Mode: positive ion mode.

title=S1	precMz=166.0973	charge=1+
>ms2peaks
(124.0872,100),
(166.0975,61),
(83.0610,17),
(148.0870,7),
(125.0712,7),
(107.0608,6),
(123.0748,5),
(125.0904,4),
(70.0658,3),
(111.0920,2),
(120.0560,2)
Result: Neutral losses: C2H2O to 124.0872. Likely formula C8H11N3O ([M+H]+, ion C8H12N3O+). It comes off at 20.2 min.
Ranked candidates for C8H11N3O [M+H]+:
  9% N-(2,5-dimethylpyrimidin-4-yl)acetamide, CC(=O)Nc1nc(C)ncc1C (in silico)
  4% CC(=O)Nc1cnc(C)nc1C (in silico)
  4% CC(=O)Nc1nc(C)cnc1C (in silico)
  83% not listed

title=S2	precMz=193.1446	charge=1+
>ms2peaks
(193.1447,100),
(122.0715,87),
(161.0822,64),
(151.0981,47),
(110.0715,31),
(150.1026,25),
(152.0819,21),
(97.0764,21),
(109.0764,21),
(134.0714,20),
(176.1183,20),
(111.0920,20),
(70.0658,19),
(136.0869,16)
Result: Neutral losses: NH3 to 176.1183, C3H6 to 151.0981, C3H9N to 134.0714. Tentative composition C10H17N4+. This spectrum alone may not be enough to confirm it. It comes off at 21.4 min.

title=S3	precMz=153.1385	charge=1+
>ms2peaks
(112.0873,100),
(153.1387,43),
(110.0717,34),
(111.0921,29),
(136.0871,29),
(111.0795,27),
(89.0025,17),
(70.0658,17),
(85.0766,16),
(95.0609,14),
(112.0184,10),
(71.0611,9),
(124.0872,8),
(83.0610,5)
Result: Neutral losses: C3H6 to 111.0921, C5H8 to 85.0766. Ion formula C9H17N2+; adduct and structure open. Another ion of the same compound would help confirm this. Much of the strong signal is not assigned to this ion. It comes off at 19.9 min.

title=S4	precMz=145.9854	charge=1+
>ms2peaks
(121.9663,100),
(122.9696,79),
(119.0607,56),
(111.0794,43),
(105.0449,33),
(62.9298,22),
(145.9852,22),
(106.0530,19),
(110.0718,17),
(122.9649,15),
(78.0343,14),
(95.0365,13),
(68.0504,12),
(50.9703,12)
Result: Reads as inorganic or metal-containing ion. It comes off at 19.3 min.

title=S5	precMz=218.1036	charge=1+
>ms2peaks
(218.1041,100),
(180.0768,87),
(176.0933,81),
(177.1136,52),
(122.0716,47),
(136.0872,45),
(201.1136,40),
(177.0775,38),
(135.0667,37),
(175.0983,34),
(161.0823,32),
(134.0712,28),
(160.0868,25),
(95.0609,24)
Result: Neutral losses: C2H2O to 176.0933, HNCO to 175.0983. Ion formula C10H12N5O+; adduct and structure open. Another ion of the same compound would help confirm this. It comes off at 18.9 min.

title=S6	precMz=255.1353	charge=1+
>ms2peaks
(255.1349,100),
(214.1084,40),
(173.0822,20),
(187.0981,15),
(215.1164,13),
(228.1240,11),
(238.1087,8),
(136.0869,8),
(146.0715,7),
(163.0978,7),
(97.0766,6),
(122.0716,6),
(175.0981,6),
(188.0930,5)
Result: Neutral losses: NH3 to 238.1087, HCN to 228.1240. Ion formula C13H15N6+; adduct and structure open. Another ion of the same compound would help confirm this. It comes off at 20.5 min.

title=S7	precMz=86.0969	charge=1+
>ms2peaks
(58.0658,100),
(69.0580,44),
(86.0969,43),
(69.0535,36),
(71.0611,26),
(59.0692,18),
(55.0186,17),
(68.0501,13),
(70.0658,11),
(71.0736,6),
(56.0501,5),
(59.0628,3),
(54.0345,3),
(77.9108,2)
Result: Neutral losses: C2H4 to 58.0658. Low-mass fragments fit 70.0658 C4H8N+, 58.0658 C3H8N+, 56.0501 C3H6N+. It comes off at 21.1 min.

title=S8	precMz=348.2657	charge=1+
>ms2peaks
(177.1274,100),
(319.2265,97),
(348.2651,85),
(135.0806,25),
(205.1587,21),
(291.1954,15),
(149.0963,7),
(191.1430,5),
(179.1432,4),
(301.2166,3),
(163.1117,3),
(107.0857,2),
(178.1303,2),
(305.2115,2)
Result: Low-mass fragments fit 149.0963 C10H13O+, 135.0806 C9H11O+. It comes off at 17.5 min.

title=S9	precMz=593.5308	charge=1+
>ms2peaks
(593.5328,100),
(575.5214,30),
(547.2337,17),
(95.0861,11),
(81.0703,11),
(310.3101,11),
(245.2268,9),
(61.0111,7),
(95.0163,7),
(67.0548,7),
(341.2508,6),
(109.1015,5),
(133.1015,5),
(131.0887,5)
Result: Neutral losses: H2O to 575.5214. Low-mass fragments fit 95.0861 C7H11+, 81.0703 C6H9+, 67.0548 C5H7+. It comes off at 16.9 min.

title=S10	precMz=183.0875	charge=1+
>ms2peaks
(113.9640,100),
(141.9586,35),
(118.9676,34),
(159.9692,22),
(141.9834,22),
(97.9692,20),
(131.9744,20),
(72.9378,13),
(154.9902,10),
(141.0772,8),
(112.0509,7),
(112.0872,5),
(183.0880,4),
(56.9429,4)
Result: Ion formula C7H11N4O2+; adduct and structure open. May be an in-source fragment. Much of the strong signal is not assigned to this ion. It comes off at 20.0 min.

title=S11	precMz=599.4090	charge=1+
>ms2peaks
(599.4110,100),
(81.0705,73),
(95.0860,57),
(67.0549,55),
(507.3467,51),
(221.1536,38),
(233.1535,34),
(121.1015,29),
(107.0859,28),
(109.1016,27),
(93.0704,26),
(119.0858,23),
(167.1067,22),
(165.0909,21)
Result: Tentative composition C40H55O4+. It comes off at 17.1 min.

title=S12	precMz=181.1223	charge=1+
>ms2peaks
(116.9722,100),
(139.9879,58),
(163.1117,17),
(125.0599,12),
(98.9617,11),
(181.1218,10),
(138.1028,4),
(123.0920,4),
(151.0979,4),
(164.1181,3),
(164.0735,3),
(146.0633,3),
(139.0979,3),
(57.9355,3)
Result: Neutral losses: H2O to 163.1117, C4H8 to 125.0599. Likely formula C11H16O2 ([M+H]+, ion C11H17O2+). Much of the strong signal is not assigned to this ion. It comes off at 17.2 min.

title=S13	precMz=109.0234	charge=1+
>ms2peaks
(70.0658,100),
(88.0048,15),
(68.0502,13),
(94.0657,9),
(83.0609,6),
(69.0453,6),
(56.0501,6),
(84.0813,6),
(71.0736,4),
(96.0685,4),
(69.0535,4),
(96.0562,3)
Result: No annotation. It comes off at 20.4 min.

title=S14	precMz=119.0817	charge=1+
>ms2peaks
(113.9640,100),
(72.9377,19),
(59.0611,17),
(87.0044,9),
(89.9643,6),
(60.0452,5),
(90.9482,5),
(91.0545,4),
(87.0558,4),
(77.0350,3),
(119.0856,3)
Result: Neutral losses: C2H4O2 to 59.0611. Tentative composition C4H11N2O2+. This scan alone may not settle the call. Much of the strong signal is not assigned to this ion. It comes off at 17.2 min.

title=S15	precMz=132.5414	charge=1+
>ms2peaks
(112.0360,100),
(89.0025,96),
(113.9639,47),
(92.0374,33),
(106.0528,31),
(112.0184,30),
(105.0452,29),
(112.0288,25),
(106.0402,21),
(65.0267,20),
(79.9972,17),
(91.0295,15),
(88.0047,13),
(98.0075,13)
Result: Unassigned. It comes off at 21.3 min.

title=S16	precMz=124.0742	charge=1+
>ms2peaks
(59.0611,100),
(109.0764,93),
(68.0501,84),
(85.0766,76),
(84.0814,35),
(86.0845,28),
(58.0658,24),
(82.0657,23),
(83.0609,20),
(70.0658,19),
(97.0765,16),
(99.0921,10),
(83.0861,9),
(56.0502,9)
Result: Low-mass fragments fit 84.0814 C5H10N+, 68.0501 C4H6N+, 59.0611 C2H7N2+. It comes off at 20.6 min.

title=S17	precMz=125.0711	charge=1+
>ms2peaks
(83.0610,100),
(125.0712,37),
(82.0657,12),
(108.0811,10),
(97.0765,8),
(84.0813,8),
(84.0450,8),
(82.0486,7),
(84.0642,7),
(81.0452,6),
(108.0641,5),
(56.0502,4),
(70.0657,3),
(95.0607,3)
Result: Neutral losses: C2H2O to 83.0610, HNCO to 82.0657. Likely formula C6H8N2O ([M+H]+, ion C6H9N2O+). It comes off at 21.4 min.

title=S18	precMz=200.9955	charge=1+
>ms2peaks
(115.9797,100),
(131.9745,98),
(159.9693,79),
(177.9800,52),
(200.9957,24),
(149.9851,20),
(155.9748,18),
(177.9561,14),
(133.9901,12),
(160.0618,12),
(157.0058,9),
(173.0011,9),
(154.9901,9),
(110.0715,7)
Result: Reads as inorganic or metal-containing ion. It comes off at 17.6 min.

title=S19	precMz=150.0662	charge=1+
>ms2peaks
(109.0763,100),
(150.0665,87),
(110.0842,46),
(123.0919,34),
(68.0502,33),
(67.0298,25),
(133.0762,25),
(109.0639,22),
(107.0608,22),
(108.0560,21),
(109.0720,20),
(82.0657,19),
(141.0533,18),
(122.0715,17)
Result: Neutral losses: CO to 122.0715, C2H2O to 108.0560, HNCO to 107.0608. Tentative composition C7H8N3O+. It comes off at 19.7 min.

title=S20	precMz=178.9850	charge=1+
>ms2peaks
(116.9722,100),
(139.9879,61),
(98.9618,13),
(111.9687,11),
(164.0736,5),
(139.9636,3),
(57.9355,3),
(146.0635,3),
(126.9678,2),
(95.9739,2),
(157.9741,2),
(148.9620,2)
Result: Reads as inorganic or metal-containing ion. It comes off at 16.8 min.

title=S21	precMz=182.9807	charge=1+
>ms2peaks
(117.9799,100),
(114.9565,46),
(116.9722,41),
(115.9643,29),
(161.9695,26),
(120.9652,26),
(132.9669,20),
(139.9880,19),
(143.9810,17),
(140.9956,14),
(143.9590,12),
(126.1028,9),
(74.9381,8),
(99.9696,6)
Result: Reads as inorganic or metal-containing ion. It comes off at 17.1 min.

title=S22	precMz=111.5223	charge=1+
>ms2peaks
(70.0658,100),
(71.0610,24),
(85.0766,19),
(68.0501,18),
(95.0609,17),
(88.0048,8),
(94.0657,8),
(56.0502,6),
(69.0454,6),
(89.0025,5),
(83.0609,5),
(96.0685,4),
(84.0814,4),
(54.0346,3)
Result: No confident match or formula. It comes off at 18.9 min.

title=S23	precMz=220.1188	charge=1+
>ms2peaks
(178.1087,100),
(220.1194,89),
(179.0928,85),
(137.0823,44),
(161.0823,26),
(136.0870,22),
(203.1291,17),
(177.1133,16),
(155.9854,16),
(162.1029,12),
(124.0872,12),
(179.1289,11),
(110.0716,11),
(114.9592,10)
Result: Neutral losses: C2H2O to 178.1087, HNCO to 177.1133. Tentative composition C10H14N5O+. It comes off at 21.1 min.

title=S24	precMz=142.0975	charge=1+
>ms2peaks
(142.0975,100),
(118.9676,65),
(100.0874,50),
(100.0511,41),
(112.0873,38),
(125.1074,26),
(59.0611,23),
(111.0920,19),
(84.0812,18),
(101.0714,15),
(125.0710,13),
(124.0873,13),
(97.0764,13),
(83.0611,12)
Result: Neutral losses: NH3 to 125.0710, CH2O to 112.0873, C2H2O to 100.0874, C3H6 to 100.0511. Ion formula C6H12N3O+; adduct and structure open. It comes off at 18.2 min.

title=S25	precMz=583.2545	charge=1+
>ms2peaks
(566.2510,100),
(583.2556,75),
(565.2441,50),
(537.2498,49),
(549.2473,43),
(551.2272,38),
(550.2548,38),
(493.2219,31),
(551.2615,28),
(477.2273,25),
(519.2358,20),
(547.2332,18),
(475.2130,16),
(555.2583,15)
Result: Neutral losses: CH2O2 to 537.2498. Tentative composition C33H35N4O6+. It comes off at 16.7 min.

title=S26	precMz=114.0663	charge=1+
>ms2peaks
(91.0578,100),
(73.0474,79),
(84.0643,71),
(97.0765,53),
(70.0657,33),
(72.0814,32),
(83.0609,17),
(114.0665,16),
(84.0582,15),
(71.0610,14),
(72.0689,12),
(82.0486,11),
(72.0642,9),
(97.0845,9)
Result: Neutral losses: HNCO to 71.0610. Likely formula C4H7N3O ([M+H]+, ion C4H8N3O+). Much of the strong signal is not assigned to this ion. It comes off at 21.6 min.

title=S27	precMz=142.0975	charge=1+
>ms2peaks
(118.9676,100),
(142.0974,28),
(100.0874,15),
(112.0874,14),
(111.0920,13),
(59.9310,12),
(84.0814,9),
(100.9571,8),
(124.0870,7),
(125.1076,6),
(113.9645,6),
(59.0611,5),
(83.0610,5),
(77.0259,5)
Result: Neutral losses: CH2O to 112.0874, C2H2O to 100.0874. Ion formula C6H12N3O+; adduct and structure open. This scan alone may not settle the call. Much of the strong signal is not assigned to this ion. It comes off at 16.8 min.

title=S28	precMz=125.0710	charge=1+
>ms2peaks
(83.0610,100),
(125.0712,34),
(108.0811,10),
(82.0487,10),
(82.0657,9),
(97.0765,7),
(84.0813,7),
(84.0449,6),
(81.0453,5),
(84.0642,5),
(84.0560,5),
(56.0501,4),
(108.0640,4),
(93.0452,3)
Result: Neutral losses: C2H2O to 83.0610. Likely formula C6H8N2O ([M+H]+, ion C6H9N2O+). It comes off at 20.9 min.

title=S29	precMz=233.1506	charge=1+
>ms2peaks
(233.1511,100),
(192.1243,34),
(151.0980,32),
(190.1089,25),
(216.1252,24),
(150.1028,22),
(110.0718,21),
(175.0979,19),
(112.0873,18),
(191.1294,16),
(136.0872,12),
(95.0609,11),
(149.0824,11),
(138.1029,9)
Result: Neutral losses: NH3 to 216.1252. Tentative composition C11H17N6+. It comes off at 17.7 min.

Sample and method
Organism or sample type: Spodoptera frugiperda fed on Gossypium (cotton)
MS platform: Q Exactive
Preparation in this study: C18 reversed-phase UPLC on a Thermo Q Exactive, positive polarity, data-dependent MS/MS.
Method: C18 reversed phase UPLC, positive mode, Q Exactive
Material: larval midgut content
Data set: Massive Cotton pos gutcontent faeces
